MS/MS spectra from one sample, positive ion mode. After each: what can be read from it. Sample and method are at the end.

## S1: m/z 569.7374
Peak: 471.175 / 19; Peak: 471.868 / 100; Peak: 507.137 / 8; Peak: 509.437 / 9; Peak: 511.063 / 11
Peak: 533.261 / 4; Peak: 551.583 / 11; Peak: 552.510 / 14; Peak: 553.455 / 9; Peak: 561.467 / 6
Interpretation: Reads as inorganic or metal-containing ion. This scan alone may not settle the call. Confidence 0.76. Observed at 55 s.

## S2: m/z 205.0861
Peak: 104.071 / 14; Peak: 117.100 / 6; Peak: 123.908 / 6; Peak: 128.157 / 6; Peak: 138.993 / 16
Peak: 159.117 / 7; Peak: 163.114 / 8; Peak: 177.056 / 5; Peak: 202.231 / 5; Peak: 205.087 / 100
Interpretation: Best ion formula, uncertain: C12H13O3+. This scan alone may not settle the call. Observed at 55 s.

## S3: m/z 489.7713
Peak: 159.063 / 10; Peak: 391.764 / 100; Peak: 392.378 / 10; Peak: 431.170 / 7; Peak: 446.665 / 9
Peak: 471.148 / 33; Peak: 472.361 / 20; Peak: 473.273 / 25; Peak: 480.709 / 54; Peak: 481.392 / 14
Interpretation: Reads as inorganic or metal-containing ion. This scan alone may not settle the call. Confidence 0.78. Observed at 78 s.

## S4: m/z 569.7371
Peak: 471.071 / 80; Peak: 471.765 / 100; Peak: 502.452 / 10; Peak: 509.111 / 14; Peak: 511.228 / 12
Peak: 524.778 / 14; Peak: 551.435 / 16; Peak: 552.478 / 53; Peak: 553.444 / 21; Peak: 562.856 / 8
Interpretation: Reads as inorganic or metal-containing ion. This scan alone may not settle the call. Confidence 0.77. Observed at 79 s.

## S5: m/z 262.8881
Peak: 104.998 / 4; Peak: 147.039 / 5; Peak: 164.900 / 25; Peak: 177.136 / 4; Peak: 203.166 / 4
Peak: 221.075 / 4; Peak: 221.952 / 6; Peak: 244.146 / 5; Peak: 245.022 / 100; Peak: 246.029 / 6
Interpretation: Reads as inorganic or metal-containing ion. This scan alone may not settle the call. Confidence 0.78. Observed at 80 s.

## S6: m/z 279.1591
Peak: 149.024 / 100 = C8H5O3+; Peak: 180.905 / 5; Peak: 229.925 / 2; Peak: 260.862 / 8; Peak: 261.217 / 2
Interpretation: C16H23O4+; most likely C16H22O4 as [M+H]+. No structure assigned. Likely class: Benzene and substituted derivatives. Confidence 0.87. Observed at 81 s.
Possible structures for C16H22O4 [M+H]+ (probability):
  Dibutyl phthalate, CCCCOC(=O)c1ccccc1C(=O)OCCCC, p=0.30
  MEHP, CCCCC(CC)COC(=O)c1ccccc1C(=O)O, p=0.11
  Diisobutyl phthalate, CC(C)COC(=O)c1ccccc1C(=O)OCC(C)C, p=0.10
  Octyl hydrogen phthalate, CCCCCCCCOC(=O)c1ccccc1C(=O)O, p=0.06
  something else, p=0.43

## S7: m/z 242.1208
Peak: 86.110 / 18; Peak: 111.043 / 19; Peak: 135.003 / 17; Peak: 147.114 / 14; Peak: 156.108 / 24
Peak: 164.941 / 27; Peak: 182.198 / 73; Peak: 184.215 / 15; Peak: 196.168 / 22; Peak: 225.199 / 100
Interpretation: Best ion formula, uncertain: C12H20NO2S+. This scan alone may not settle the call. Much of the strong signal is not assigned to this ion. Observed at 86 s.

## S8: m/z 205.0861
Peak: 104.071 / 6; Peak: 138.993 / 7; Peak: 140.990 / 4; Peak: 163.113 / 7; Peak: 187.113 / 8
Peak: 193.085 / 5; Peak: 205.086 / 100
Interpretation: Best ion formula, uncertain: C12H13O3+. This scan alone may not settle the call. Observed at 86 s.

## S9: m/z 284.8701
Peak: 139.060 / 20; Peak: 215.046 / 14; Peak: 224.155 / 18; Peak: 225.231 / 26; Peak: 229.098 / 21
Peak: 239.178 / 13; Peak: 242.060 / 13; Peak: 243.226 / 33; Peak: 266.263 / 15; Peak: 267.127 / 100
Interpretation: Reads as inorganic or metal-containing ion. This scan alone may not settle the call. Confidence 0.78. Observed at 92 s.

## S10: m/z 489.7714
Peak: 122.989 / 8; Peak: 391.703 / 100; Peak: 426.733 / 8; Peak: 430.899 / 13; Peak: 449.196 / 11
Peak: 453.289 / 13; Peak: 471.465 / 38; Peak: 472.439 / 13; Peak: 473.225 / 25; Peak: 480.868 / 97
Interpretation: Reads as inorganic or metal-containing ion. This scan alone may not settle the call. Confidence 0.78. Observed at 101 s.

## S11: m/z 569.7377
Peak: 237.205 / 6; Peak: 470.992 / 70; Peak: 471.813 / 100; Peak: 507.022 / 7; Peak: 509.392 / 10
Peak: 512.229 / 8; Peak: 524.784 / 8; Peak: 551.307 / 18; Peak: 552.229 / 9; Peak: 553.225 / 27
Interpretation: Reads as inorganic or metal-containing ion. This scan alone may not settle the call. Confidence 0.76. Observed at 114 s.

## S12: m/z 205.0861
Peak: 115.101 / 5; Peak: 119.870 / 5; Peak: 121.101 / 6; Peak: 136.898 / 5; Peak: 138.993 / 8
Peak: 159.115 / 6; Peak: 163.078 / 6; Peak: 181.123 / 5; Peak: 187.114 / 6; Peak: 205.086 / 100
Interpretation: Ion formula C12H13O3+; adduct and structure open. This scan alone may not settle the call. Observed at 121 s.

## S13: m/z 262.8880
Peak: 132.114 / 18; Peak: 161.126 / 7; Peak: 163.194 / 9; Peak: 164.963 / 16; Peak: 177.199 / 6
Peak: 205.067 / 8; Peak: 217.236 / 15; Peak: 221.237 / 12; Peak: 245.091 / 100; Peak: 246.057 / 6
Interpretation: Reads as inorganic or metal-containing ion. This scan alone may not settle the call. Confidence 0.78. Observed at 136 s.

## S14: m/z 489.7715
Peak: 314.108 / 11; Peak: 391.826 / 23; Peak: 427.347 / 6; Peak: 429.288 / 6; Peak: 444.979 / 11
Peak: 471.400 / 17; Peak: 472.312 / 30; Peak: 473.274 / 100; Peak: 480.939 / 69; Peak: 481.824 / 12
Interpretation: Reads as inorganic or metal-containing ion. This scan alone may not settle the call. Confidence 0.78. Observed at 137 s.

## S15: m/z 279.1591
Peak: 149.024 / 100 = C8H5O3+
Interpretation: C16H23O4+; most likely C16H22O4 as [M+H]+. No structure assigned. Likely class: Benzene and substituted derivatives. Confidence 0.78. Observed at 139 s.
Possible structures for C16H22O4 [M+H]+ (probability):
  Dibutyl phthalate, CCCCOC(=O)c1ccccc1C(=O)OCCCC, p=0.27
  Diisobutyl phthalate, CC(C)COC(=O)c1ccccc1C(=O)OCC(C)C, p=0.06
  Octyl hydrogen phthalate, CCCCCCCCOC(=O)c1ccccc1C(=O)O, p=0.05
  something else, p=0.62

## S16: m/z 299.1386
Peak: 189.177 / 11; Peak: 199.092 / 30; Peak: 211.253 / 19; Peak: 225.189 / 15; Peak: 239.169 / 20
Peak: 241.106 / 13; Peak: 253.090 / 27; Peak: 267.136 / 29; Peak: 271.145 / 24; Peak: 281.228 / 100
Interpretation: Best ion formula, uncertain: C17H19N2O3+. This scan alone may not settle the call. Much of the strong signal is not assigned to this ion. Observed at 143 s.

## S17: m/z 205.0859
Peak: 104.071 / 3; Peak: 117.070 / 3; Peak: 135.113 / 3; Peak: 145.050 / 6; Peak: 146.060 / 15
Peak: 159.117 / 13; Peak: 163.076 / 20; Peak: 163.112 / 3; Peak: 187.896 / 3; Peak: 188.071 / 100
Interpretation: Ion formula C12H13O3+; adduct and structure open. This scan alone may not settle the call. Observed at 145 s.

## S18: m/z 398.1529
Peak: 172.097 / 8 = C8H14NO3+; Peak: 253.080 / 100 = C15H13N2S+; Peak: 279.095 / 16 = C17H15N2S+; Peak: 398.154 / 98 = precursor
Interpretation: Likely O=C(O)COCCN1CCN(C2=Nc3ccccc3Sc3ccccc32)CC1 (C21H23N3O3S, [M+H]+). Likely class: Benzothiazepines. Confidence 0.74. Observed at 148 s.
Possible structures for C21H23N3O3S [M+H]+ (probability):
  O=C(O)COCCN1CCN(C2=Nc3ccccc3Sc3ccccc32)CC1, p=0.74
  something else, p=0.26

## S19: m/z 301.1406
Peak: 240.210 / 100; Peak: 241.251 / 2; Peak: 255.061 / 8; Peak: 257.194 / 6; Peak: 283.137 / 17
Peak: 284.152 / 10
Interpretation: Best ion formula, uncertain: C16H22NaO4+. This scan alone may not settle the call. Much of the strong signal is not assigned to this ion. Observed at 152 s.

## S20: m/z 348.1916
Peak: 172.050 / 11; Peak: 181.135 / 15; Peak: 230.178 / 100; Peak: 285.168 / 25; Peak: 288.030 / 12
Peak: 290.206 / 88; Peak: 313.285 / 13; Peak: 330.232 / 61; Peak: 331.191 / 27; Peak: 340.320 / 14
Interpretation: By mass alone: 172.050 C9H6N3O+. Observed at 155 s.

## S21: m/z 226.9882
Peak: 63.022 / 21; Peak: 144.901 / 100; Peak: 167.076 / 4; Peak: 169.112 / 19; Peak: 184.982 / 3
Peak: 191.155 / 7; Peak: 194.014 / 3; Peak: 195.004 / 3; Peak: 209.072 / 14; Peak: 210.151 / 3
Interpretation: Reads as inorganic or metal-containing ion. This scan alone may not settle the call. Confidence 0.78. Observed at 164 s.

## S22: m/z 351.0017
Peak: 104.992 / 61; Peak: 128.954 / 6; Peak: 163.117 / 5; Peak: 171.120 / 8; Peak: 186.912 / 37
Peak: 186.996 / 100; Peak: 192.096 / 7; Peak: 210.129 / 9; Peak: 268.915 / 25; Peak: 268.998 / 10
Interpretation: Likely salt cluster ion: C8H12O8Na5+. Confidence 0.97. Observed at 165 s.

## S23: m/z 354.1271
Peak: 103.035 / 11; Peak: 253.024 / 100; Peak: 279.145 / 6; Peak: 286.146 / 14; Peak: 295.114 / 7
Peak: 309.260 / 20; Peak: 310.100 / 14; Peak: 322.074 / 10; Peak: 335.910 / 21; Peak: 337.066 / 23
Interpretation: Best ion formula, uncertain: C16H21FN3O3S+. This scan alone may not settle the call. Much of the strong signal is not assigned to this ion. Observed at 169 s.

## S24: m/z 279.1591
Peak: 149.023 / 100 = C8H5O3+; Peak: 279.155 / 7
Interpretation: C16H23O4+; most likely C16H22O4 as [M+H]+. No structure assigned. Likely class: Benzene and substituted derivatives. This scan alone may not settle the call. Confidence 0.91. Observed at 173 s.
Possible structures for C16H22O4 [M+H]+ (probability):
  Dibutyl phthalate, CCCCOC(=O)c1ccccc1C(=O)OCCCC, p=0.30
  Diisobutyl phthalate, CC(C)COC(=O)c1ccccc1C(=O)OCC(C)C, p=0.10
  MEHP, CCCCC(CC)COC(=O)c1ccccc1C(=O)O, p=0.07
  Octyl hydrogen phthalate, CCCCCCCCOC(=O)c1ccccc1C(=O)O, p=0.05
  something else, p=0.48

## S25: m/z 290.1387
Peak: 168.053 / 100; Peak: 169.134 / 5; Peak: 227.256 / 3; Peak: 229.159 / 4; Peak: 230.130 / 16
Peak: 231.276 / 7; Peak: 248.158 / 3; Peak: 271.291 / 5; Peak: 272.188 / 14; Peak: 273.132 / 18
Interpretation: Ion formula C16H20NO4+; adduct and structure open. This scan alone may not settle the call. Much of the strong signal is not assigned to this ion. Observed at 174 s.

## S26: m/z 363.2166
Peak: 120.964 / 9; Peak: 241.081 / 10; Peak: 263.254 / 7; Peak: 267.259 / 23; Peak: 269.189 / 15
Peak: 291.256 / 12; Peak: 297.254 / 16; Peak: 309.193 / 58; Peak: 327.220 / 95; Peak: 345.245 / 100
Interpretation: Ion formula C21H31O5+; adduct and structure open. This scan alone may not settle the call. Much of the strong signal is not assigned to this ion. Observed at 183 s.

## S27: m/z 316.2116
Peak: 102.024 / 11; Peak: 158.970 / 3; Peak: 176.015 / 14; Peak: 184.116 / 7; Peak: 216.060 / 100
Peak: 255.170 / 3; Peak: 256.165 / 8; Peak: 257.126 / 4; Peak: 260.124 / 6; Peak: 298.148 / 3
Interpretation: Ion formula C16H30NO5+; adduct and structure open. This scan alone may not settle the call. Much of the strong signal is not assigned to this ion. Observed at 187 s.

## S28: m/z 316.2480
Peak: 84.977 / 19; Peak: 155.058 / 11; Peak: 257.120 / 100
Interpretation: Ion formula C17H34NO4+; adduct and structure open. This scan alone may not settle the call. Much of the strong signal is not assigned to this ion. Observed at 208 s.

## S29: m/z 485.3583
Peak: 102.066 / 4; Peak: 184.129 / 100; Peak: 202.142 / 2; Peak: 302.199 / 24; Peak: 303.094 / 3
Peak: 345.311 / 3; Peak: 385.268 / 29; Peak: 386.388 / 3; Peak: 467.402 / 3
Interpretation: Ion formula C26H49N2O6+; adduct and structure open. This scan alone may not settle the call. Much of the strong signal is not assigned to this ion. Observed at 209 s.

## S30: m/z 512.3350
Peak: 104.107 / 30 = C5H14NO+; Peak: 184.074 / 100 = C5H15NO4P+; Peak: 431.787 / 2; Peak: 494.325 / 9 = C24H49NO7P+; Peak: 512.335 / 32 = precursor
Interpretation: Tentatively the lipid LPC 16:0;O (C24H50NO8P, [M+H]+). Confidence 0.99. Observed at 212 s.

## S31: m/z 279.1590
Peak: 149.023 / 100 = C8H5O3+
Interpretation: C16H23O4+; most likely C16H22O4 as [M+H]+. No structure assigned. Likely class: Benzene and substituted derivatives. This scan alone may not settle the call. Confidence 0.72. Observed at 216 s.
Possible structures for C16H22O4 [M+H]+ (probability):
  Dibutyl phthalate, CCCCOC(=O)c1ccccc1C(=O)OCCCC, p=0.25
  Diisobutyl phthalate, CC(C)COC(=O)c1ccccc1C(=O)OCC(C)C, p=0.07
  Octyl hydrogen phthalate, CCCCCCCCOC(=O)c1ccccc1C(=O)O, p=0.06
  something else, p=0.62

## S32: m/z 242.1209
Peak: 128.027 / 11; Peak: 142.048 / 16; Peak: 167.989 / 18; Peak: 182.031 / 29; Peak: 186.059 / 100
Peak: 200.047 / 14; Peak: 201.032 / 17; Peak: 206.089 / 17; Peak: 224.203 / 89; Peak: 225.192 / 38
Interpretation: Best ion formula, uncertain: C12H20NO2S+. This scan alone may not settle the call. Much of the strong signal is not assigned to this ion. Observed at 219 s.

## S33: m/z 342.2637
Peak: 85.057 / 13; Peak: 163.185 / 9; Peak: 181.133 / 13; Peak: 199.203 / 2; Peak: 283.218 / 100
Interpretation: Best ion formula, uncertain: C19H36NO4+. This scan alone may not settle the call. Much of the strong signal is not assigned to this ion. Observed at 228 s.

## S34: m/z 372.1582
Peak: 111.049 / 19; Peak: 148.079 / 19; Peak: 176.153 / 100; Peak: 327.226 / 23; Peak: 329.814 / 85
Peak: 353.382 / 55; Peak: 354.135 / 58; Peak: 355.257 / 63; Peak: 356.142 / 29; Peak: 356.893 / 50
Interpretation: Ion formula C19H23ClN5O+; adduct and structure open. This scan alone may not settle the call. Much of the strong signal is not assigned to this ion. Observed at 235 s.

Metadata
Acquired on: LTQ Velos ETD
Method: LC-MS/MS lipidomics positive mode
Run type: pooled QC
Dataset: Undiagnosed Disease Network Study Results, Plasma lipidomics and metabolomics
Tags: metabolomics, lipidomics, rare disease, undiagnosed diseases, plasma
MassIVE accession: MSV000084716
